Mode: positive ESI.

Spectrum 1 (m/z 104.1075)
58.066 ... 272 C3H8N+ (loss of C2H6O)
59.074 ... 9
60.082 ... 162 C3H10N+ (loss of C2H4O)
104.107 ... 1000 precursor
Annotation: Tentatively Choline, C[N+](C)(C)CCO or a related isomer (C5H14NO, [M]+). Estimated probability 0.61. Eluted at 749 s.
Ranked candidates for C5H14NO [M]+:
Choline, C[N+](C)(C)CCO (0.46)
other (0.54)

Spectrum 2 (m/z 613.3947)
55.055 ... 128 C4H7+
67.055 ... 146 C5H7+
69.071 ... 158 C5H9+
81.071 ... 432 C6H9+
85.065 ... 214 C5H9O+
93.070 ... 281 C7H9+
95.086 ... 427 C7H11+
105.070 ... 220 C8H9+
107.086 ... 320 C8H11+
109.102 ... 344 C8H13+
119.086 ... 144 C9H11+
121.101 ... 281 C9H13+
123.117 ... 147 C9H15+
133.101 ... 222 C10H13+
135.117 ... 196 C10H15+
141.018 ... 185 C6H5O4+
145.101 ... 169 C11H13+
147.117 ... 235 C11H15+
149.133 ... 205 C11H17+
159.117 ... 168 C12H15+
161.132 ... 227 C12H17+
173.133 ... 110 C13H17+
175.148 ... 143 C13H19+
187.148 ... 135
189.164 ... 188 C14H21+
201.164 ... 190 C15H21+
215.179 ... 223 C16H23+
255.210 ... 325
283.242 ... 169
383.330 ... 667
401.341 ... 672
419.351 ... 1000
437.361 ... 230
559.361 ... 235
577.375 ... 655 C33H53O8+ (loss of 2 H2O)
595.385 ... 354 C33H55O9+ (loss of H2O)
Annotation: Best ion formula, uncertain: C33H57O10+. Estimated probability 0.80. Eluted at 429 s.
Ranked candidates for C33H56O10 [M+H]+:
cholestane-3,7,12,25-tetrol-3-glucuronide, CC(CCCC(C)(C)O)C1CCC2C3C(O)CC4CC(OC5OC(C(=O)O)C(O)C(O)C5O)CCC4(C)C3CC(O)C12C (0.15)
CC(C)CC(CC(C)C1CCC2C3C(O)CC4CC(O)CCC4(C)C3CC(O)C12C)OC1OC(C(=O)O)C(O)C(O)C1O (0.06)
other (0.79)

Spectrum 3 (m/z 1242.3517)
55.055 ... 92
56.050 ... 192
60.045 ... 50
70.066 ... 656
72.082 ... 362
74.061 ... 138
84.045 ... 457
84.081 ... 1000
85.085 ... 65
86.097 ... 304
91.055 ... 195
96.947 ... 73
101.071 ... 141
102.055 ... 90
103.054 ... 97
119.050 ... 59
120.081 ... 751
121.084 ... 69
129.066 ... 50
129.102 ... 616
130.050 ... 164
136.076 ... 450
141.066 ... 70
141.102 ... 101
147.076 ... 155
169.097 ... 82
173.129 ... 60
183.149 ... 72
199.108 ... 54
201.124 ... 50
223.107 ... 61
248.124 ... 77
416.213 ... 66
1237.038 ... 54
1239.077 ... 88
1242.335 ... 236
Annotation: Small ions: 173.129 C8H17N2O2+, 141.066 C6H9N2O2+, 136.076 C8H10NO+, 130.050 C5H8NO3+, 129.102 C6H13N2O+, 120.081 C8H10N+, 103.054 C8H7+, 102.055 C4H8NO2+, 101.071 C4H9N2O+, 91.055 C7H7+, 86.097 C5H12N+, 84.081 C5H10N+, 84.045 C4H6NO+, 74.061 C3H8NO+, 72.082 C4H10N+, 70.066 C4H8N+. Possible markers: 136.076 (tyrosine immonium), 120.081 (phenylalanine immonium), 91.055 (benzyl or tropylium). Eluted at 503 s.

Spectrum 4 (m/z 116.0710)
67.936 ... 14
68.922 ... 13
70.066 ... 1000 C4H8N+ (loss of CH2O2)
71.050 ... 23
72.045 ... 13
74.024 ... 16
74.938 ... 117
75.027 ... 17
79.950 ... 11
88.076 ... 70 C4H10NO+ (loss of CO)
92.949 ... 55
93.037 ... 45
98.061 ... 18
99.044 ... 15
110.959 ... 11
116.071 ... 327 precursor
Annotation: [M+H]+ of C5H9NO2; probably Proline, O=C(O)C1CCCN1 or a near isomer. Estimated probability 0.71. Eluted at 1080 s.
Ranked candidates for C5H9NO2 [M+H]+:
Proline, O=C(O)C1CCCN1 (0.36)
other (0.64)

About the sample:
Sample origin: Homo sapiens
Study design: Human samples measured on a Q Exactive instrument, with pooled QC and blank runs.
This injection: method: Q Exactive
Data set: data grenoble-08-06-2020-blabla
